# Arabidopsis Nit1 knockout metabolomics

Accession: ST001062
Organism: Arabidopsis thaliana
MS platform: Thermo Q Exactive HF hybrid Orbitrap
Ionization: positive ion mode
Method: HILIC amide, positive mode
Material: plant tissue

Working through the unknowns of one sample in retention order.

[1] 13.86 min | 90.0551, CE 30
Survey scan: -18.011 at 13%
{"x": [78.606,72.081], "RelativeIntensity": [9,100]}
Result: Ion formula C3H8NO2+; adduct and structure open. A better scan would help confirm this. Some main peaks are unassigned, so the spectrum may be mixed.

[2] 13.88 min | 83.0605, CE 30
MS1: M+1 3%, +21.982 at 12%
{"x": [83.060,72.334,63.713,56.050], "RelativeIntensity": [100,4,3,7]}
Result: C4H7N2+; most likely C4H6N2 as [M+H]+. No structure assigned. A better scan would help confirm this.
Peak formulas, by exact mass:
- 56.050 C3H6N+
- 83.060 C4H7N2+ (precursor)
Structure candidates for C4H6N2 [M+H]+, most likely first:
- Fomepizole, Cc1cn[nH]c1 0.24
- 4-methylimidazole, Cc1cnc[nH]1 0.03
- N-methylpyrazole, Cn1cccn1 0.03
- none of these 0.70

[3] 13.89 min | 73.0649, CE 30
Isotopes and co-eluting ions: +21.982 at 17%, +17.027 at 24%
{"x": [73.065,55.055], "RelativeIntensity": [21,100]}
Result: Ion formula C4H9O+; adduct and structure open.
Peak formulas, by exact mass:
- 55.055 C4H7+
- 73.065 C4H9O+ (precursor)
Structure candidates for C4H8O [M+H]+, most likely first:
- 2-methylpropanal, CC(C)C=O 0.16
- Butanone, CCC(C)=O 0.08
- Butanal, CCCC=O 0.04
- none of these 0.72

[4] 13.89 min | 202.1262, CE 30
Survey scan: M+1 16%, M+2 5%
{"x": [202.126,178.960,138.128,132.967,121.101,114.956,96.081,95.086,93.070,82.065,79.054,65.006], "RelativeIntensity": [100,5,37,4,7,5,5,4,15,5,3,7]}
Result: [M+H]+ of C10H19NOS, probably 9-methanesulfinylnonanenitrile, C[S+]([O-])CCCCCCCCC#N. Class: Sulfoxides.
Peak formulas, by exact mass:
- 65.006 CH5OS+
- 79.054 C6H7+
- 82.065 C5H8N+
- 93.070 C7H9+
- 95.086 C7H11+
- 96.081 C6H10N+
- 121.101 C9H13+
- 138.128 C9H16N+
- 202.126 C10H20NOS+ (precursor)
Structure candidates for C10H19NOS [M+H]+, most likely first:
- 9-methanesulfinylnonanenitrile, C[S+]([O-])CCCCCCCCC#N 0.78
- none of these 0.22

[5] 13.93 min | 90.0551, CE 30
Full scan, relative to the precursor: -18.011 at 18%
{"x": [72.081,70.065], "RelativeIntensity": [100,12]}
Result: Ion formula C3H8NO2+; adduct and structure open. Some main peaks are unassigned, so the spectrum may be mixed.

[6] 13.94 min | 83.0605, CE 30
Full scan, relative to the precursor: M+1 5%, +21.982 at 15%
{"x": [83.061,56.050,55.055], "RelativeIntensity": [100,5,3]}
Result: C4H7N2+; most likely C4H6N2 as [M+H]+. No structure assigned.
Peak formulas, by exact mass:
- 56.050 C3H6N+
- 83.061 C4H7N2+ (precursor)
Structure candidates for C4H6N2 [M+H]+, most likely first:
- Fomepizole, Cc1cn[nH]c1 0.21
- 4-methylimidazole, Cc1cnc[nH]1 0.05
- N-methylpyrazole, Cn1cccn1 0.04
- 5-methyl-1H-pyrazole, Cc1ccn[nH]1 0.03
- 1-Methylimidazole, Cn1ccnc1 0.03
- none of these 0.64

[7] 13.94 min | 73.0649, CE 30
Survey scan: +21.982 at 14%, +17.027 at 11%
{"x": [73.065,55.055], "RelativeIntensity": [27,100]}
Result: Ion formula C4H9O+; adduct and structure open.
Peak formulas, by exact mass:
- 55.055 C4H7+
- 73.065 C4H9O+ (precursor)
Structure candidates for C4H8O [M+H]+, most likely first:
- 2-methylpropanal, CC(C)C=O 0.16
- Butanone, CCC(C)=O 0.09
- Butanal, CCCC=O 0.04
- none of these 0.71

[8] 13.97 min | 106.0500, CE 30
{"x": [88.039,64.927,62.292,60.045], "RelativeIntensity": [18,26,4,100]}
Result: [M+H]+ of C3H7NO3; best candidate, uncertain: SERINE, NC(CO)C(=O)O. Class: Carboxylic acids and derivatives.
Peak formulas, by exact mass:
- 60.045 C2H6NO+
- 88.039 C3H6NO2+
Structure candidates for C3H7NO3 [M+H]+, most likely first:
- SERINE, NC(CO)C(=O)O 0.62
- none of these 0.38
